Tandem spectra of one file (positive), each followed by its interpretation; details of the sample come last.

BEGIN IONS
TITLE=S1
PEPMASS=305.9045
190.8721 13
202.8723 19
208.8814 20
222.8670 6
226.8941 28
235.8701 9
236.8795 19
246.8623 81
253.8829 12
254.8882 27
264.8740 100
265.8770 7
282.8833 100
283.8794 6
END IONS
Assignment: Likely inorganic or metal-containing ion. tR 19.9 min.

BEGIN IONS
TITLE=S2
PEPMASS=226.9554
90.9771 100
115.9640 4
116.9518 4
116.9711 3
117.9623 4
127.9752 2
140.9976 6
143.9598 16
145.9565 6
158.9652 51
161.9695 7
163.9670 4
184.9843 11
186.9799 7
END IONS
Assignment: Likely inorganic or metal-containing ion. tR 19.7 min.

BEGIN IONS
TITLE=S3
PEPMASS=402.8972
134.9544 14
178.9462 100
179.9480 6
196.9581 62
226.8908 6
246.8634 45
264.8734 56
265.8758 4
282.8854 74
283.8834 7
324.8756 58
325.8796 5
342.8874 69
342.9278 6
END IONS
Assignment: Likely inorganic or metal-containing ion. tR 20.0 min.

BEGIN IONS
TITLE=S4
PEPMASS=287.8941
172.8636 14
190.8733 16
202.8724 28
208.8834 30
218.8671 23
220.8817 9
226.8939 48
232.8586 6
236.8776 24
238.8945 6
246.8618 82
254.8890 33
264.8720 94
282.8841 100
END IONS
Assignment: Likely inorganic or metal-containing ion. tR 19.9 min.

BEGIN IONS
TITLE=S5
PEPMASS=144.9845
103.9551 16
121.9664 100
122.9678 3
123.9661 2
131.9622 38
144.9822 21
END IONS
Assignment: Reads as chromium adduct ion (CrC2H7NO3+). This scan alone may not settle the call. tR 19.0 min.

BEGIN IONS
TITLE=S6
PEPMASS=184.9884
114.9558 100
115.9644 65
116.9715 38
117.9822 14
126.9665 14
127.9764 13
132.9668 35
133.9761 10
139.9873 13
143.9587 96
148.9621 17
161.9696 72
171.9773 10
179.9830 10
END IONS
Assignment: Likely inorganic or metal-containing ion. tR 19.1 min.

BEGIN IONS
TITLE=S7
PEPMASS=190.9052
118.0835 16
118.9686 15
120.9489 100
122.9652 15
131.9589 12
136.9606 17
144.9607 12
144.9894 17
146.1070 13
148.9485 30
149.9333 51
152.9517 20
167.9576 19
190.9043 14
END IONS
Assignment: Likely inorganic or metal-containing ion. This scan alone may not settle the call. tR 19.0 min.

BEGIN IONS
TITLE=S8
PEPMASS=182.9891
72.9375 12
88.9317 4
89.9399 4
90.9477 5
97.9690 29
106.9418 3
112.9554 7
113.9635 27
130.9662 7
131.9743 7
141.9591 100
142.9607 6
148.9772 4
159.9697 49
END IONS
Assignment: Likely inorganic or metal-containing ion. tR 19.9 min.

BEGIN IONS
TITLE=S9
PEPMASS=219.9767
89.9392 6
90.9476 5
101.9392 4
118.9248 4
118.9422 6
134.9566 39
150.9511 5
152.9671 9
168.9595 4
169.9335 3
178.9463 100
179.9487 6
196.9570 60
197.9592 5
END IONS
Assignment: Likely inorganic or metal-containing ion. tR 20.0 min.

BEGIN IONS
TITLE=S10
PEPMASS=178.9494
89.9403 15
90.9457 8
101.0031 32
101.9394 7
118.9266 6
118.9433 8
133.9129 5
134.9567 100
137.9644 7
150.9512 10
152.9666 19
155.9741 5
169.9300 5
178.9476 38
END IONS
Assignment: Likely inorganic or metal-containing ion. tR 20.0 min.

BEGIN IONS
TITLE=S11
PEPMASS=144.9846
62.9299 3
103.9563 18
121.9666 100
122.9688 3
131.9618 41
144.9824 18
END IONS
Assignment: Reads as chromium adduct ion (CrC2H7NO3+). tR 19.7 min.

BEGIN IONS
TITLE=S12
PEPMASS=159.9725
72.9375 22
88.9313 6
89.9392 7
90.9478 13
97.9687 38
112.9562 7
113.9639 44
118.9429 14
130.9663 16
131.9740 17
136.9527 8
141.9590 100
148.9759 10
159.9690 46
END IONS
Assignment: Likely inorganic or metal-containing ion. tR 19.9 min.

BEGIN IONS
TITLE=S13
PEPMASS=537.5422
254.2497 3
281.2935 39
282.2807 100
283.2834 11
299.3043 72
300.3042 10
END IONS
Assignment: Likely N-[2-(hexadecanoylamino)ethyl]hexadecanamide, CCCCCCCCCCCCCCCC(=O)NCCNC(=O)CCCCCCCCCCCCCCC or a close isomer (C34H68N2O2, [M+H]+). tR 19.3 min.
Ranked candidates for C34H68N2O2 [M+H]+: N-[2-(hexadecanoylamino)ethyl]hexadecanamide, CCCCCCCCCCCCCCCC(=O)NCCNC(=O)CCCCCCCCCCCCCCC, p=0.72; none of these, p=0.28
Annotated peaks: 281.2935: C18H37N2+; 282.2807: C18H36NO+; 299.3043: C18H39N2O+

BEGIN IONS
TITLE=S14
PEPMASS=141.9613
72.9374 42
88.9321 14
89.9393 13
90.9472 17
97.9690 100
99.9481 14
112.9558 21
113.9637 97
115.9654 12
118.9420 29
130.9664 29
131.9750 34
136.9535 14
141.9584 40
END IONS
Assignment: Likely inorganic or metal-containing ion. tR 19.9 min.

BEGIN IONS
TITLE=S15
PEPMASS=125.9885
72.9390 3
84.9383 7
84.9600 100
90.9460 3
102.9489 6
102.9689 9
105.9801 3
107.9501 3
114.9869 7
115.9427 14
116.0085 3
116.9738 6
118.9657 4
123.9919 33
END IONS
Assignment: Likely inorganic or metal-containing ion. tR 20.0 min.

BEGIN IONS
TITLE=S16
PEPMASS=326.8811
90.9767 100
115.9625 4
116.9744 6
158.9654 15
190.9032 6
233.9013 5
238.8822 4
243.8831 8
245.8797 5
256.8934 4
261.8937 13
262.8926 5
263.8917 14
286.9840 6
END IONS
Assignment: Likely inorganic or metal-containing ion. tR 19.8 min.

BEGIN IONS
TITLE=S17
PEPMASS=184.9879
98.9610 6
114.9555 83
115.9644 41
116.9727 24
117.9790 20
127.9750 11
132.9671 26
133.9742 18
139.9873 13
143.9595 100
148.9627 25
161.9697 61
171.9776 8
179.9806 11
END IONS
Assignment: Likely inorganic or metal-containing ion. tR 19.8 min.

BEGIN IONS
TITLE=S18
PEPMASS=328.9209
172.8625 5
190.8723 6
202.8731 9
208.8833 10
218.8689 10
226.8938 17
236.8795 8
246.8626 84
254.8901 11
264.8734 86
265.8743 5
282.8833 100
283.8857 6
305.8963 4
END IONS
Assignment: Likely inorganic or metal-containing ion. tR 20.0 min.

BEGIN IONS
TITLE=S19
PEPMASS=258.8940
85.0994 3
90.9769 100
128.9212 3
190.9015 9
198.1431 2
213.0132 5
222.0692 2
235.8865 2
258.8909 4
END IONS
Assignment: Likely inorganic or metal-containing ion. This scan alone may not settle the call. tR 19.8 min.

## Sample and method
Instrument: Maxis II HD Bruker q-TOF
Method: filtering window 2 Da
Material: NIH natural products library plate 15
Data set: Filtering window from 0.5 to 10 Da - NIH natural products plate 15
Tags: Spectral libraries, Filtering windows, NIH
Accession: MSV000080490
